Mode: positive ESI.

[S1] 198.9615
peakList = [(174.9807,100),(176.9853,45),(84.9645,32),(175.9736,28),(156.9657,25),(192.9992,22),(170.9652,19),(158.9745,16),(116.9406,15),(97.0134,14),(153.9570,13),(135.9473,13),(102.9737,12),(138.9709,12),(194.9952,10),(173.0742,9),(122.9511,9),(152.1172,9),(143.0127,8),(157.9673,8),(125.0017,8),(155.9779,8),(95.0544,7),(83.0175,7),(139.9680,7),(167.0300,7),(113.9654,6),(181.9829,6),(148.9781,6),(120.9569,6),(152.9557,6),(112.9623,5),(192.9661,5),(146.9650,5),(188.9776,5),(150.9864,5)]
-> Reads as inorganic or metal-containing ion. A better scan would help confirm this. RT = 0.9 min

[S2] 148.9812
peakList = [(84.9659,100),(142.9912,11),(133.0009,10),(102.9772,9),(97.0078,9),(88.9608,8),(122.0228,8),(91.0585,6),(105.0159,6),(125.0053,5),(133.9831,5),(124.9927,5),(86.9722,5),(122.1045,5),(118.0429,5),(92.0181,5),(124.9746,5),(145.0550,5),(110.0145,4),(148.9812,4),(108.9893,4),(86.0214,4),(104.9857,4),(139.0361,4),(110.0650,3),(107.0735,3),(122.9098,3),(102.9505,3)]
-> Reads as inorganic or metal-containing ion. A better scan would help confirm this. RT = 1.0 min

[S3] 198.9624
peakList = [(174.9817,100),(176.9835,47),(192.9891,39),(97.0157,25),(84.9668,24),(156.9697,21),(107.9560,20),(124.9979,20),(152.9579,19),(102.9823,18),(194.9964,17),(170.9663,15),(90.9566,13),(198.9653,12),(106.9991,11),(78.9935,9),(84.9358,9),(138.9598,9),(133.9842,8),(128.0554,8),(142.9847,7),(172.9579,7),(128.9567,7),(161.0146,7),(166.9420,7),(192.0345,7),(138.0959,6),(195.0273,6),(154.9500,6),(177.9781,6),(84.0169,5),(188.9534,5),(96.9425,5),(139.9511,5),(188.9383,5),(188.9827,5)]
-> Reads as inorganic or metal-containing ion. A better scan would help confirm this. RT = 1.0 min

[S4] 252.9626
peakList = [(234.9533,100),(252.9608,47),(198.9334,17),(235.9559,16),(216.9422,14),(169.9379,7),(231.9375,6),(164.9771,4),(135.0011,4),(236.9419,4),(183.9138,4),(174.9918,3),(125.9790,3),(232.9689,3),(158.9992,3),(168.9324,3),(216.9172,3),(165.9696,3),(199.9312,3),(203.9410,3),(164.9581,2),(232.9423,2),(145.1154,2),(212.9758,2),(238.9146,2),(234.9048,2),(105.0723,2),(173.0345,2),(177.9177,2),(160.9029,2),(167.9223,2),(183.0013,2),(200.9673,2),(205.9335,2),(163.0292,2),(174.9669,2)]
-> Reads as inorganic or metal-containing ion. RT = 1.0 min

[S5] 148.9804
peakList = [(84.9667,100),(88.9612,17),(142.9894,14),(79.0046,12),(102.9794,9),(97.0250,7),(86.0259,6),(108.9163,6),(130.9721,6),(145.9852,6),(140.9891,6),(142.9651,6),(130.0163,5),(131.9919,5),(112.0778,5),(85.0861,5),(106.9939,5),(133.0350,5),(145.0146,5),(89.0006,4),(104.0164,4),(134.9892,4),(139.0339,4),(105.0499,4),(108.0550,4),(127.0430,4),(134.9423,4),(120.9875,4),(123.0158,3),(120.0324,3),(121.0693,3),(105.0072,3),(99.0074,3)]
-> Reads as inorganic or metal-containing ion. A better scan would help confirm this. RT = 1.0 min

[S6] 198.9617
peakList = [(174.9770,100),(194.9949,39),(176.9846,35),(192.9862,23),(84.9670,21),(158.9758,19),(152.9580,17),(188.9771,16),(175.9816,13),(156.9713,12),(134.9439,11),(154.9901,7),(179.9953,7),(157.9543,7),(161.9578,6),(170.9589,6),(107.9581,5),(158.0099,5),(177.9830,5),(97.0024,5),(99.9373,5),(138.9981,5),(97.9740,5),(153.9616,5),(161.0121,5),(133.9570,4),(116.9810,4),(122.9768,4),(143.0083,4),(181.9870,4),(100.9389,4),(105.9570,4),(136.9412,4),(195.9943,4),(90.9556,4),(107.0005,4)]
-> Reads as inorganic or metal-containing ion. RT = 1.0 min

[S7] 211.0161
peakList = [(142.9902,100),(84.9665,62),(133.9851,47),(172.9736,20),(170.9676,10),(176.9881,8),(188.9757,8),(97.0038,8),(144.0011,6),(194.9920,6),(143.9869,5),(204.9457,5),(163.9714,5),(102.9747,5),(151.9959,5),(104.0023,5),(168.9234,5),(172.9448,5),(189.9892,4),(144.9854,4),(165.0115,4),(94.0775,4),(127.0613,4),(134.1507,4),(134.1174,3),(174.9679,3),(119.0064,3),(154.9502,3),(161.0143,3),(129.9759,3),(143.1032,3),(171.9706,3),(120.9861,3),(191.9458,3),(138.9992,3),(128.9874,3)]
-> Reads as inorganic or metal-containing ion. RT = 1.0 min

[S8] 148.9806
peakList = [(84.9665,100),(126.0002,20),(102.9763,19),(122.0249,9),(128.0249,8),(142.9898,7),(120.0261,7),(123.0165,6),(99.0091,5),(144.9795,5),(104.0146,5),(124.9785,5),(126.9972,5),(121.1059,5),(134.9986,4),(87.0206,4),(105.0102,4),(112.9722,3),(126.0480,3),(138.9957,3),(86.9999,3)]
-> Reads as inorganic or metal-containing ion. RT = 1.0 min

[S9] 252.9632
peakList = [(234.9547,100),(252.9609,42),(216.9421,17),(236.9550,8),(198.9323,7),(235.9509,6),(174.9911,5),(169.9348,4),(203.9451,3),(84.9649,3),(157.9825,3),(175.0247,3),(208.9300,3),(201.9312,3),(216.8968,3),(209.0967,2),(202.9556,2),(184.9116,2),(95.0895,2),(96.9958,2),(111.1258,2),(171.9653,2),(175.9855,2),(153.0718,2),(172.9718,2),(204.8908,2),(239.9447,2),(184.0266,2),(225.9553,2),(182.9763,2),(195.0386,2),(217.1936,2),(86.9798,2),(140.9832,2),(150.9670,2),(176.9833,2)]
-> Reads as inorganic or metal-containing ion. RT = 1.0 min

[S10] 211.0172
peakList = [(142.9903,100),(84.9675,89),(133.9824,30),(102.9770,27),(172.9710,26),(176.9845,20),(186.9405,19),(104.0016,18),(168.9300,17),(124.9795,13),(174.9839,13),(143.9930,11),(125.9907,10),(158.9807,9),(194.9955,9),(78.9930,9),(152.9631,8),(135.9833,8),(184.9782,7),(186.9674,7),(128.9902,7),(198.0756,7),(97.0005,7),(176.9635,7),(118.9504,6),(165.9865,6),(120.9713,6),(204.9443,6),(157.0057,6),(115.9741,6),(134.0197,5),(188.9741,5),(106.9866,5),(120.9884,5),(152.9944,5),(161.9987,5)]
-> Reads as inorganic or metal-containing ion. RT = 1.1 min

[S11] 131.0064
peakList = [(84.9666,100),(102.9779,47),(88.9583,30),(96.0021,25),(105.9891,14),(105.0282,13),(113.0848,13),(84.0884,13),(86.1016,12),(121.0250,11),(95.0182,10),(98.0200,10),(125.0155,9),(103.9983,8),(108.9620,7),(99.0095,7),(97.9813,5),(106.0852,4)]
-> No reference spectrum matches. No confident formula. Precursor loses C3H6 to 88.9583. RT = 1.1 min

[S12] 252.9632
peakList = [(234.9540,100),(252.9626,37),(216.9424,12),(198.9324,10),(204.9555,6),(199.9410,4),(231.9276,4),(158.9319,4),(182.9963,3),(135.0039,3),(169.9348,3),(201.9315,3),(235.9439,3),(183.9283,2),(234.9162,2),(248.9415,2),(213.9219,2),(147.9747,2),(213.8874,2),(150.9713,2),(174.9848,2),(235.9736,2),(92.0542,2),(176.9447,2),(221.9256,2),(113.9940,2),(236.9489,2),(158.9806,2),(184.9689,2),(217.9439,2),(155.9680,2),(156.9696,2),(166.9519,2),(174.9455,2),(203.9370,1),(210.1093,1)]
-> Reads as inorganic or metal-containing ion. RT = 1.1 min

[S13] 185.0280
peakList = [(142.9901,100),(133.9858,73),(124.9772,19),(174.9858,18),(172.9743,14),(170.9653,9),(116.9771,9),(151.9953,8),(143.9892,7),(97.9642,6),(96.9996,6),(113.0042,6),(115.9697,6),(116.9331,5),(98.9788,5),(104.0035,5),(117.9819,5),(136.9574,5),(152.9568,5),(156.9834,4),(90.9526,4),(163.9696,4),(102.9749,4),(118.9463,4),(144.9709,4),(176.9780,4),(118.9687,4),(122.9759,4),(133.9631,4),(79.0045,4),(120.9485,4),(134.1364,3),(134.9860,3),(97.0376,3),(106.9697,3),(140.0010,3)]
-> Reads as inorganic or metal-containing ion. RT = 1.1 min

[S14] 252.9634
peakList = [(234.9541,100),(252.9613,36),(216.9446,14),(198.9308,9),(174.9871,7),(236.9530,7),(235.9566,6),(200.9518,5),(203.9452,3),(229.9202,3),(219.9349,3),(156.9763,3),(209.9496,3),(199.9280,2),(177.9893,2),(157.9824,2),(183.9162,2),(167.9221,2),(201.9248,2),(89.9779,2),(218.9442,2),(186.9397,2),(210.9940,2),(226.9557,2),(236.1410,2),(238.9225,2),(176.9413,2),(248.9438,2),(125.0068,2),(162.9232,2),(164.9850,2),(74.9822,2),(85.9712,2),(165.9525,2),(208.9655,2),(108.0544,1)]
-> Reads as inorganic or metal-containing ion. RT = 1.1 min

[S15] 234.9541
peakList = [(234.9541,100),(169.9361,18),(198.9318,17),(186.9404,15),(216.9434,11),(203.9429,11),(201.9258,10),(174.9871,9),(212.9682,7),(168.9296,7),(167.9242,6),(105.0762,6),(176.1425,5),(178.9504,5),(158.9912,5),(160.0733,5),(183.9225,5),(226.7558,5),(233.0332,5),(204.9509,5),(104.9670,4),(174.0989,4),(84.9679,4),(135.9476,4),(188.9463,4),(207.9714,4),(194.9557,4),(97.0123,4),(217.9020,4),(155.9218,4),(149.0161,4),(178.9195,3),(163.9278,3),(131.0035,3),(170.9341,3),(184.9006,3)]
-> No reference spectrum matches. No confident formula. Precursor loses H2O to 216.9434, 2 H2O to 198.9318. RT = 1.1 min

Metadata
Acquired on: impact
Study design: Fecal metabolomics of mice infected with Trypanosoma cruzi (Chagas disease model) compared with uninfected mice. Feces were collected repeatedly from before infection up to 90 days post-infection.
Method: LC-MS C18 positive ESI, maXis Impact
Run type: blank
